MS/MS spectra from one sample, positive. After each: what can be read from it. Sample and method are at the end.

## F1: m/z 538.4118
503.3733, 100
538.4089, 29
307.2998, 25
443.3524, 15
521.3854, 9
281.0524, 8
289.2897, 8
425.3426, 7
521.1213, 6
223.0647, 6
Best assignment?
Tentative composition C31H56NO6+. Confidence 0.54. RT = 4.5 min.
Peaks: 289.2897 C21H37+ | 307.2998 C21H39O+ | 425.3426 C29H45O2+ | 443.3524 C29H47O3+ loss of C2H9NO3 | 503.3733 C31H51O5+ loss of H2O + NH3 | 521.3854 C31H53O6+ loss of NH3 | 538.4089 C31H56NO6+ (precursor)

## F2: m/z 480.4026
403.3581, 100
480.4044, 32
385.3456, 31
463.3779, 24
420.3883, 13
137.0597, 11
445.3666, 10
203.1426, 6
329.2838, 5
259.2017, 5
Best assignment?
Tentative composition C29H54NO4+. Confidence 0.54. RT = 4.7 min.
Peaks: 137.0597 C8H9O2+ | 203.1426 C14H19O+ | 385.3456 C27H45O+ loss of C2H9NO3 | 403.3581 C27H47O2+ loss of C2H7NO2 | 445.3666 C29H49O3+ loss of H2O + NH3 | 463.3779 C29H51O4+ loss of NH3 | 480.4044 C29H54NO4+ (precursor)

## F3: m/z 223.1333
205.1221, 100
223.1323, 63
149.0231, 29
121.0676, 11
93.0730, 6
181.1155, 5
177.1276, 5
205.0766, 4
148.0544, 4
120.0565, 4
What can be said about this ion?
Tentative composition C13H19O3+. This spectrum alone may not be enough to confirm it. Confidence 0.70. RT = 4.7 min.
Peaks: 177.1276 C12H17O+ loss of CH2O2 | 205.1221 C13H17O2+ loss of H2O | 223.1323 C13H19O3+ (precursor)

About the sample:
Organism: Homo sapiens
Material: white subcutaneous adipose tissue
Method: QTOF positive mode
Study: Metabolomics Workbench ST000662 - GNPS - Lipidomics of hormone-sensitive lipase variants
